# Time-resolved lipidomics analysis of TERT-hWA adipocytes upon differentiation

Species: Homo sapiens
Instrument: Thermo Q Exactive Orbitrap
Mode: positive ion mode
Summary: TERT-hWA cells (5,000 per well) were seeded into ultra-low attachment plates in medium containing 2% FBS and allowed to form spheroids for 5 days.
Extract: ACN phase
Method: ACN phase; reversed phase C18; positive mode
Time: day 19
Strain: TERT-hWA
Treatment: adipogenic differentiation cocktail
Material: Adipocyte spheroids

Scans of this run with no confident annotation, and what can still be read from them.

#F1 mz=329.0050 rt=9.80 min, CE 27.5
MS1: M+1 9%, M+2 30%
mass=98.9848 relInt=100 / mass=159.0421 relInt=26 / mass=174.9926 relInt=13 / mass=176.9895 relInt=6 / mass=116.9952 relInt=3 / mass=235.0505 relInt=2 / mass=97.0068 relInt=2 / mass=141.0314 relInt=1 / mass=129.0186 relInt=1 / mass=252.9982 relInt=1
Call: Best ion formula, uncertain: C9H19Cl3O4P+. The selected precursor is its M+2 isotope peak.

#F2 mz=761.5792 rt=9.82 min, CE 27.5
mass=578.5674 relInt=100 / mass=184.0737 relInt=45 annotation=C5H15NO4P+ / mass=702.5601 relInt=37 / mass=86.0971 relInt=28 annotation=C5H12N+ / mass=146.9820 relInt=24 / mass=577.5643 relInt=15 / mass=185.0772 relInt=15 / mass=186.0779 relInt=10 / mass=87.1005 relInt=4 / mass=701.5559 relInt=4 / mass=538.5755 relInt=3 / mass=97.0071 relInt=3 / mass=71.0738 relInt=2 / mass=78.0623 relInt=2 / mass=147.9855 relInt=2 / mass=556.5872 relInt=1 / mass=187.0815 relInt=1
Call: Best ion formula, uncertain: C41H82N2O8P+. This ion alone may not settle the call. The spectrum may be mixed.

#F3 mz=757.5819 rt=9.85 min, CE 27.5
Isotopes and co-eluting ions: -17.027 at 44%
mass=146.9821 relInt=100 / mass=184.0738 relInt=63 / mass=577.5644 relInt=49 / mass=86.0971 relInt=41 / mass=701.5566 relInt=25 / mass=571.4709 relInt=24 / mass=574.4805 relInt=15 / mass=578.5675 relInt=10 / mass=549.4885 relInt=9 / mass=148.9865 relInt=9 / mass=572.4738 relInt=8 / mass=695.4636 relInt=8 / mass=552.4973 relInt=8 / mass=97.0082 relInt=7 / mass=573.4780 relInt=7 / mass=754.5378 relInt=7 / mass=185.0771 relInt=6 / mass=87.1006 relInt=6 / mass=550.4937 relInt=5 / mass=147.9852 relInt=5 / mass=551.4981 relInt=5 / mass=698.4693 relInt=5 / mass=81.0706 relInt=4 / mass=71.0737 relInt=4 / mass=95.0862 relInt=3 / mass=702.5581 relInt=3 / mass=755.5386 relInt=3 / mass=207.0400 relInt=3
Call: Reads as multiply charged ion. This ion alone may not settle the call.

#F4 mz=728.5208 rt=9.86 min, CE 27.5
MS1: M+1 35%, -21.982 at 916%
mass=146.9821 relInt=100 annotation=C2H5NaO4P+ / mass=545.4555 relInt=38 annotation=C33H62NaO4+ / mass=86.0971 relInt=33 annotation=C5H12N+ / mass=523.4736 relInt=28 annotation=C33H63O4+ / mass=184.0738 relInt=28 / mass=97.0080 relInt=11 / mass=669.4490 relInt=10 annotation=C35H67NaO8P+ loss of C3H9N / mass=226.9520 relInt=5 / mass=207.0399 relInt=5 annotation=C5H13NaO5P+ / mass=728.5215 relInt=5 annotation=precursor / mass=57.0707 relInt=4 annotation=C4H9+ / mass=545.4996 relInt=4 / mass=95.0861 relInt=4 / mass=164.9926 relInt=3 / mass=71.0864 relInt=3 / mass=109.1018 relInt=3 / mass=85.1020 relInt=3 / mass=158.9645 relInt=2 / mass=211.2054 relInt=2 / mass=549.4860 relInt=2 / mass=71.0737 relInt=2 / mass=188.0087 relInt=2 / mass=239.2377 relInt=2 / mass=543.4969 relInt=2 / mass=69.0709 relInt=2 / mass=81.0706 relInt=2 / mass=123.1171 relInt=2 / mass=266.9300 relInt=2
Call: Likely formula C38H76NO8P ([M+Na]+, ion C38H76NNaO8P+). Class: Glycerophospholipids.

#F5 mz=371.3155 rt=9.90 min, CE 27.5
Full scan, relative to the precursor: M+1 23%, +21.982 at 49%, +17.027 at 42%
mass=129.0550 relInt=100 annotation=C6H9O3+ / mass=147.0655 relInt=95 annotation=C6H11O4+ / mass=111.0446 relInt=37 annotation=C6H7O2+ / mass=101.0603 relInt=37 annotation=C5H9O2+ / mass=171.1021 relInt=32 annotation=C9H15O3+ / mass=71.0864 relInt=32 annotation=C5H11+ / mass=57.0708 relInt=25 annotation=C4H9+ (piece *CCCC) / mass=91.0581 relInt=20 / mass=285.0102 relInt=12 / mass=97.0089 relInt=9 / mass=231.1597 relInt=9 annotation=C12H23O4+ / mass=97.0054 relInt=8 / mass=268.2641 relInt=8 / mass=329.0848 relInt=7 / mass=73.0475 relInt=7 / mass=189.1126 relInt=6 annotation=C9H17O4+ / mass=166.9167 relInt=6 / mass=133.1051 relInt=5 / mass=82.9455 relInt=5 / mass=173.9536 relInt=5 / mass=119.9911 relInt=4 / mass=55.0549 relInt=4 / mass=117.0420 relInt=4 / mass=82.0736 relInt=4 / mass=89.8980 relInt=3 / mass=83.9785 relInt=3 / mass=104.8907 relInt=3
Call: Likely Di(2-ethylhexyl) adipate, CCCCC(CC)COC(=O)CCCCC(=O)OCC(CC)CCCC (C22H42O4, [M+H]+). Class: Fatty Acyls.
Structure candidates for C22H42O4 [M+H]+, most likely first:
- Di(2-ethylhexyl) adipate, CCCCC(CC)COC(=O)CCCCC(=O)OCC(CC)CCCC (0.85)
- none of these (0.15)

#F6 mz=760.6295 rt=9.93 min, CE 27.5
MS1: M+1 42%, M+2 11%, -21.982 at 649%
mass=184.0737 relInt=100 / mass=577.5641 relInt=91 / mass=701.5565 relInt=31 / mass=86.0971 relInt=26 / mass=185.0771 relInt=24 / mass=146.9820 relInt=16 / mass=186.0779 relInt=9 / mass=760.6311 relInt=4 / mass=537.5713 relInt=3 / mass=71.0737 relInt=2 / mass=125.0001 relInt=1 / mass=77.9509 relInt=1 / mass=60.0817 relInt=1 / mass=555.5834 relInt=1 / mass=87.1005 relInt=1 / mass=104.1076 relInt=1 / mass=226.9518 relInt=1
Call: Precursor loses C3H9N to 701.5565. By mass alone: 86.0971 C5H12N+.

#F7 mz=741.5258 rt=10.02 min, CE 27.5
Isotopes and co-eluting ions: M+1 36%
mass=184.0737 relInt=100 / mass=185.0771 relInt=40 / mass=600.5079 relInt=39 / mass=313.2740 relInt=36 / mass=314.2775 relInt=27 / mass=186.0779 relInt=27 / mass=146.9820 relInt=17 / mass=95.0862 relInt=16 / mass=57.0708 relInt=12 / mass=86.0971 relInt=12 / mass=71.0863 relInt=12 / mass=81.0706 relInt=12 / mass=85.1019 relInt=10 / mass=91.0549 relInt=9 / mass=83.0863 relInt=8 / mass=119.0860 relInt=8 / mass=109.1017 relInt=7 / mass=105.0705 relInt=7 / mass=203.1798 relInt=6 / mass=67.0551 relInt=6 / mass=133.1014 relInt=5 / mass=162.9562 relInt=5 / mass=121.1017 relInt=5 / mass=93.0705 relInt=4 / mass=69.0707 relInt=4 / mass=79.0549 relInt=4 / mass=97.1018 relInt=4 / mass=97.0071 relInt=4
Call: Ion formula C41H75NO8P+; adduct and structure open. Class: Glycerophospholipids. The selected precursor is its M+1 isotope peak.

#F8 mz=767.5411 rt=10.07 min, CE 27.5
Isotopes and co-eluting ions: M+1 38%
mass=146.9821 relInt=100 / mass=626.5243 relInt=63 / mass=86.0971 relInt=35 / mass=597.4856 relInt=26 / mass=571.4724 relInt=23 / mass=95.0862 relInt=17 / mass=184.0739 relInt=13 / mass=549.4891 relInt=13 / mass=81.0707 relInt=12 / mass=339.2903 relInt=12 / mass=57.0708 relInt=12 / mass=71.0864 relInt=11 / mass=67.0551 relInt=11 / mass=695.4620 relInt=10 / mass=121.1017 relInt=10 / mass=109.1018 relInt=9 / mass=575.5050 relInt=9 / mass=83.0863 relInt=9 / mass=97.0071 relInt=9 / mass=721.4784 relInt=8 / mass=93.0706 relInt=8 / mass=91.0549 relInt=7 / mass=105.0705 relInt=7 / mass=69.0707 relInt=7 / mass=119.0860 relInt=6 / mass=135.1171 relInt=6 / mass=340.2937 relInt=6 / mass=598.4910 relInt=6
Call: Ion formula C43H77NO8P+; adduct and structure open. Class: Glycerophospholipids. The selected precursor is its M+1 isotope peak.
